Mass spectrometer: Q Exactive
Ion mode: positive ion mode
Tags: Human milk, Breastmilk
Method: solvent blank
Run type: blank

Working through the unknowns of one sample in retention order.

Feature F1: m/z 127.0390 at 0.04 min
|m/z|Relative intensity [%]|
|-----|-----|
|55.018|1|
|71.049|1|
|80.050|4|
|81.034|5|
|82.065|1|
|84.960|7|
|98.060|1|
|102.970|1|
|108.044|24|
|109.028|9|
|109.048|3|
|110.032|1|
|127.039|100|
Composition C6H7O3+; not identified further.

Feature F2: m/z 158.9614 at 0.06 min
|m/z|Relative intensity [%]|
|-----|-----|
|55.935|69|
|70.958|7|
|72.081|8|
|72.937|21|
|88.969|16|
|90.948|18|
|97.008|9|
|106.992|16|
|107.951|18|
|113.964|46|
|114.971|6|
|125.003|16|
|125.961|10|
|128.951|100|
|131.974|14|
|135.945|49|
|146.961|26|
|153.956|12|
Likely inorganic or metal-containing ion. Confidence 0.80.

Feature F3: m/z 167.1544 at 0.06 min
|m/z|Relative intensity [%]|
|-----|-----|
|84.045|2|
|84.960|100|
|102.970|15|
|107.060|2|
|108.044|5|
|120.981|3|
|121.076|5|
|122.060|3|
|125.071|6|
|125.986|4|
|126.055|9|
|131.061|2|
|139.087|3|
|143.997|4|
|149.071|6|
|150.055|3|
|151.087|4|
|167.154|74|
Ion formula probably C10H19N2+. This spectrum alone may not be enough to confirm it. Much of the strong signal is not assigned to this ion.

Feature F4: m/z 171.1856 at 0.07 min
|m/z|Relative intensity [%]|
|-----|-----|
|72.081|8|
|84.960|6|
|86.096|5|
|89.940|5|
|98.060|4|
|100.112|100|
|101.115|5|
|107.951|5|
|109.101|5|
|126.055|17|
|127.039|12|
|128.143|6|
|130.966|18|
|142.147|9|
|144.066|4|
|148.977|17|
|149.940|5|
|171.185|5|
Likely formula C10H22N2 ([M+H]+, ion C10H23N2+). A better scan would help confirm this. Confidence 0.84.
Assigned peaks: m/z 171.185 C10H23N2+ precursor; m/z 128.143 C8H18N+ (C2H5N lost); m/z 100.112 C6H14N+ (C4H9N lost); m/z 86.096 C5H12N+ (C5H11N lost); m/z 72.081 C4H10N+ (C6H13N lost)

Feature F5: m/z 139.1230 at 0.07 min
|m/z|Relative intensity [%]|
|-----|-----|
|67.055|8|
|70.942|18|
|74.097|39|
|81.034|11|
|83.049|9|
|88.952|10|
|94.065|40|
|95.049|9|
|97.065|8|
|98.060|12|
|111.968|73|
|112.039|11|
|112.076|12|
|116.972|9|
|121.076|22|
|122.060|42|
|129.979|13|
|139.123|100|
Ion formula probably C8H15N2+. A better scan would help confirm this. Much of the strong signal is not assigned to this ion.

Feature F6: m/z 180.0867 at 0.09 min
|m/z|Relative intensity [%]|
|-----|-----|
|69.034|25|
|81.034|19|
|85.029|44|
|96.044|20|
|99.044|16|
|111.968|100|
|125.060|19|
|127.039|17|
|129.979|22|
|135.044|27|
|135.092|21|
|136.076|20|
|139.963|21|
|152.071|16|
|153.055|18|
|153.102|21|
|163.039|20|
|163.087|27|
Ion formula probably C6H14NO5+. Much of the strong signal is not assigned to this ion.

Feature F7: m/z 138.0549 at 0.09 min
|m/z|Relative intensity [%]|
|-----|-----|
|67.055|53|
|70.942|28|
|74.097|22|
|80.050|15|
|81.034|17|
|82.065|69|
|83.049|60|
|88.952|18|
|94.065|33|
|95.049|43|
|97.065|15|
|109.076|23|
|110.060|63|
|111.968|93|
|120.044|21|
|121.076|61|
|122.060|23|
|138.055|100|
Composition C7H8NO2+; not identified further. Confidence 0.99.
Assigned peaks: m/z 138.055 C7H8NO2+ precursor; m/z 120.044 C7H6NO+ (H2O lost); m/z 110.060 C6H8NO+ (CO lost); m/z 95.049 C6H7O+ (HNCO lost); m/z 94.065 C6H8N+ (CO2 lost); m/z 83.049 C5H7O+ (C2HNO lost); m/z 82.065 C5H8N+ (C2O2 lost); m/z 81.034 C5H5O+ (C2H3NO lost); m/z 80.050 C5H6N+ (C2H2O2 lost); m/z 67.055 C5H7+ (C2HNO2 lost)

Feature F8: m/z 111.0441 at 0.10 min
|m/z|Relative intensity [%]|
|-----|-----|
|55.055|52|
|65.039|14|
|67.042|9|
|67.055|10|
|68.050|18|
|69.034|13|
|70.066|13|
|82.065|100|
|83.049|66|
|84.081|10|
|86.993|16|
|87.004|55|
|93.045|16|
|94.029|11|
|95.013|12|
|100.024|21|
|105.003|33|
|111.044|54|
Neutral losses: CO to 83.049, C2H2O to 69.034, CH2O2 to 65.039. By mass alone: 95.013 C5H3O2+, 83.049 C5H7O+, 69.034 C4H5O+, 67.055 C5H7+, 65.039 C5H5+. Formula: undetermined. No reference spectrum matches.

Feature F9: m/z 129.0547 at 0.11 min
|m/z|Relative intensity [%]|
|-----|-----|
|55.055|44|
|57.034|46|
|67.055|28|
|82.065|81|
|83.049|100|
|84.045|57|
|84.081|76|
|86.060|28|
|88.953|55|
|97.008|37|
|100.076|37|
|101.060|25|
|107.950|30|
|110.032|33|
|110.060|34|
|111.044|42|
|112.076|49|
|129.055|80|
Neutral losses: H2O to 111.044, CO to 101.060, CH2O2 to 83.049, C2H2O3 to 55.055. By mass alone: 111.044 C6H7O2+, 101.060 C5H9O2+, 84.045 C4H6NO+, 83.049 C5H7O+, 67.055 C5H7+. Possible markers: 84.045 (glutamate or glutamine fragment). Formula: undetermined. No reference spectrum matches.

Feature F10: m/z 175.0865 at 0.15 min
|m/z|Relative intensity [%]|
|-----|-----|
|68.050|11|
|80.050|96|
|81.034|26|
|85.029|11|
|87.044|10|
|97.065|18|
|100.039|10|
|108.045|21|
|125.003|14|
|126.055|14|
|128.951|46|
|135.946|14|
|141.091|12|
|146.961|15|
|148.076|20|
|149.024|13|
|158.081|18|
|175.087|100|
Ion formula probably C10H11N2O+.

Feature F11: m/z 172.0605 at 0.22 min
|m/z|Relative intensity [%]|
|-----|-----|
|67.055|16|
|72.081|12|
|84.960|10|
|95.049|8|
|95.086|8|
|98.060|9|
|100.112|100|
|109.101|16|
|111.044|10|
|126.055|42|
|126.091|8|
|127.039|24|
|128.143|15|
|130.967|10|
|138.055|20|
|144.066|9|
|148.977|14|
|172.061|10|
Composition C7H10NO4+; not identified further. A better scan would help confirm this.

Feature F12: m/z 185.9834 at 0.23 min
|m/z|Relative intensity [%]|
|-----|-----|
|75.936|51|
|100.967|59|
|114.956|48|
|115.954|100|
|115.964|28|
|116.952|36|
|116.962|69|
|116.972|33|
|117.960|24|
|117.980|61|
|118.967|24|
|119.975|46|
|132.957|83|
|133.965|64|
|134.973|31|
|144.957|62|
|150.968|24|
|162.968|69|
Likely inorganic or metal-containing ion. Confidence 0.80.

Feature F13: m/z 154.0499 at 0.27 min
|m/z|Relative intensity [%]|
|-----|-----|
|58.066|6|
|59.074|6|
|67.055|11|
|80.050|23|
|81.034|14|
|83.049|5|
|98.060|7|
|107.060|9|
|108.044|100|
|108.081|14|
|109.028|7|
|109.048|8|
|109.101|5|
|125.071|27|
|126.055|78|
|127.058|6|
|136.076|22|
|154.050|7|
Likely formula C7H7NO3 ([M+H]+, ion C7H8NO3+). Confidence 0.81.
Assigned peaks: m/z 154.050 C7H8NO3+ precursor; m/z 126.055 C6H8NO2+ (CO lost); m/z 109.028 C6H5O2+ (CH3NO lost); m/z 108.044 C6H6NO+ (CH2O2 lost); m/z 98.060 C5H8NO+ (C2O2 lost); m/z 83.049 C5H7O+ (C2HNO2 lost); m/z 81.034 C5H5O+ (C2H3NO2 lost); m/z 80.050 C5H6N+ (C2H2O3 lost); m/z 67.055 C5H7+ (C2HNO3 lost)

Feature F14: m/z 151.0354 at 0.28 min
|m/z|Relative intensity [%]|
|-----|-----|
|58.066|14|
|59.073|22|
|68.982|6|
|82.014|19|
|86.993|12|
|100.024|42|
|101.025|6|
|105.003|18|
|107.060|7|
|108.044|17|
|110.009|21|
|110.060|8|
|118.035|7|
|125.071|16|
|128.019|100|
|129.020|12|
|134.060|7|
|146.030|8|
Likely magnesium adduct ion: MgC5H7N2O2+. A better scan would help confirm this. Confidence 0.77.

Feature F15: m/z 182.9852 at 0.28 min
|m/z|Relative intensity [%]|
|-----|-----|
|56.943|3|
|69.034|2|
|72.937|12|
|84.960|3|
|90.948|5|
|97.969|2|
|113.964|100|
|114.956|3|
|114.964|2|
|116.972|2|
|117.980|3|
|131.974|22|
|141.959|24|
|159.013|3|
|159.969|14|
Likely inorganic or metal-containing ion. Confidence 0.80.

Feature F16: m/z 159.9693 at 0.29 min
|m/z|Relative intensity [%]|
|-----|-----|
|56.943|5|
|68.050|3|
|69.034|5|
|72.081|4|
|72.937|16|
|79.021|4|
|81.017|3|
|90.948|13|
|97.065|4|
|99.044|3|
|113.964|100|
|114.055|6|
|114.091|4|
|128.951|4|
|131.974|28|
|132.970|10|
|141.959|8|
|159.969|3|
Likely inorganic or metal-containing ion. Confidence 0.80.

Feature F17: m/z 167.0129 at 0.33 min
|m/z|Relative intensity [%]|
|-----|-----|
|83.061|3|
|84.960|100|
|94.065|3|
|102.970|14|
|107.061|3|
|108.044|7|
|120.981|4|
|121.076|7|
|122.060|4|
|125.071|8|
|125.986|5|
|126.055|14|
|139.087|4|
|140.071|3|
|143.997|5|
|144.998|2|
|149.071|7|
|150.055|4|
Likely calcium adduct ion: CaC5H7N2O2+. Confidence 0.65.

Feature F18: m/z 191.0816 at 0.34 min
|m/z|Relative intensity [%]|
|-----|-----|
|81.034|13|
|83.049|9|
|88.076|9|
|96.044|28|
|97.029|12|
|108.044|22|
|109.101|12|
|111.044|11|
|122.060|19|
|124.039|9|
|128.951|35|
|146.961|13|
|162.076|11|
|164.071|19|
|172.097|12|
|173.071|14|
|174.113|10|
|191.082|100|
Composition C10H11N2O2+; not identified further. Confidence 0.97.
Assigned peaks: m/z 191.082 C10H11N2O2+ precursor; m/z 173.071 C10H9N2O+ (H2O lost); m/z 164.071 C9H10NO2+ (HCN lost); m/z 124.039 C6H6NO2+ (C4H5N lost); m/z 122.060 C7H8NO+ (C3H3NO lost); m/z 111.044 C6H7O2+ (C4H4N2 lost); m/z 108.044 C6H6NO+ (C4H5NO lost); m/z 97.029 C5H5O2+ (C5H6N2 lost); m/z 96.044 C5H6NO+ (C5H5NO lost); m/z 83.049 C5H7O+; m/z 81.034 C5H5O+

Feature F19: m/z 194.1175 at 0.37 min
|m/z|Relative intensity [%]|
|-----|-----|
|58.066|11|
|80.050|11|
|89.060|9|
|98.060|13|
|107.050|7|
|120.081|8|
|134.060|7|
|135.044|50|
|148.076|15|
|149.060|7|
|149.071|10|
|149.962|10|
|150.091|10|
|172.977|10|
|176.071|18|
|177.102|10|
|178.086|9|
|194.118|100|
Likely formula C11H15NO2 ([M+H]+, ion C11H16NO2+). Confidence 0.80.
Assigned peaks: m/z 194.118 C11H16NO2+ precursor; m/z 178.086 C10H12NO2+ (CH4 lost); m/z 150.091 C9H12NO+ (C2H4O lost); m/z 149.060 C9H9O2+ (C2H7N lost); m/z 148.076 C9H10NO+ (C2H6O lost); m/z 135.044 C8H7O2+ (C3H9N lost); m/z 134.060 C8H8NO+ (C3H8O lost); m/z 120.081 C8H10N+ (C3H6O2 lost); m/z 107.050 C7H7O+ (C4H9NO lost); m/z 98.060 C5H8NO+ (C6H8O lost); m/z 80.050 C5H6N+; m/z 58.066 C3H8N+

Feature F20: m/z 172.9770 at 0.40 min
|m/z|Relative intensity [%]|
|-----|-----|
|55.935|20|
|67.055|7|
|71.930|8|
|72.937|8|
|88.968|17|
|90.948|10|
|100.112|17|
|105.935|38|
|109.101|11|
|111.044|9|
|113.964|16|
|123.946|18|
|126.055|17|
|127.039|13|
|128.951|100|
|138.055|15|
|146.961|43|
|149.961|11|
Likely inorganic or metal-containing ion. Confidence 0.80.

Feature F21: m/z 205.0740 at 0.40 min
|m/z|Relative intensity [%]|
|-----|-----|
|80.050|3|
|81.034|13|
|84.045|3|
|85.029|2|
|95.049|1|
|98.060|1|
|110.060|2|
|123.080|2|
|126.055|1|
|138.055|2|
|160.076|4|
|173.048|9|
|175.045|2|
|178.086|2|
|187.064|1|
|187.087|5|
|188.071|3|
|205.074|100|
Neutral losses: H2O to 187.064, CH4O to 173.048. By mass alone: 138.055 C7H8NO2+, 126.055 C6H8NO2+, 123.080 C8H11O+, 110.060 C6H8NO+, 98.060 C5H8NO+, 95.049 C6H7O+, 85.029 C4H5O2+, 84.045 C4H6NO+, 81.034 C5H5O+, 80.050 C5H6N+. Possible markers: 84.045 (glutamate or glutamine fragment). Formula: undetermined. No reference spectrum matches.

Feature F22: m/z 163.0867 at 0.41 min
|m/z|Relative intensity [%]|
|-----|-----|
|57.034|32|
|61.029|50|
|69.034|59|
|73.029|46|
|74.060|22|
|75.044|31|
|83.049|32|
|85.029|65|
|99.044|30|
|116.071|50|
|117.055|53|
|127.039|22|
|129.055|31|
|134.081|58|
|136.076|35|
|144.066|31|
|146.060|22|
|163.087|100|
Ion formula probably C9H11N2O+. This spectrum alone may not be enough to confirm it.

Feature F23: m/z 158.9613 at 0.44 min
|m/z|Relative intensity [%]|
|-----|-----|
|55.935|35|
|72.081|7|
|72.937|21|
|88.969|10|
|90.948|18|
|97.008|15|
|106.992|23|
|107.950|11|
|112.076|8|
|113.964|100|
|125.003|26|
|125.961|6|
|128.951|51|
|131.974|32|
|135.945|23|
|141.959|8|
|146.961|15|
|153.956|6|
Likely inorganic or metal-containing ion. Confidence 0.80.

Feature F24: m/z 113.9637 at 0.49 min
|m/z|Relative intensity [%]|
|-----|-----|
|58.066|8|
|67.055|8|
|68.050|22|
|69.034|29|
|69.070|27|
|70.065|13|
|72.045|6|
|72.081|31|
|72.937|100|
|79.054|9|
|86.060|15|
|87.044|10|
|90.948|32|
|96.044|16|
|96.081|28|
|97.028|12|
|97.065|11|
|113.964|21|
Likely iron adduct ion: FeC2H4NO+. A better scan would help confirm this. Confidence 0.95.

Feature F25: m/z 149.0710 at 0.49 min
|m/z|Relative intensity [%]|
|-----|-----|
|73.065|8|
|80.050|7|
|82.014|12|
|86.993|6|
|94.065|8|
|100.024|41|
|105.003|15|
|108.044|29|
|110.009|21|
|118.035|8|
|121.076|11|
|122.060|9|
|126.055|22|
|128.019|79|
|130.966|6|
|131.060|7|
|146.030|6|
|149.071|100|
Composition C8H9N2O+; not identified further. A better scan would help confirm this. Much of the strong signal is not assigned to this ion.
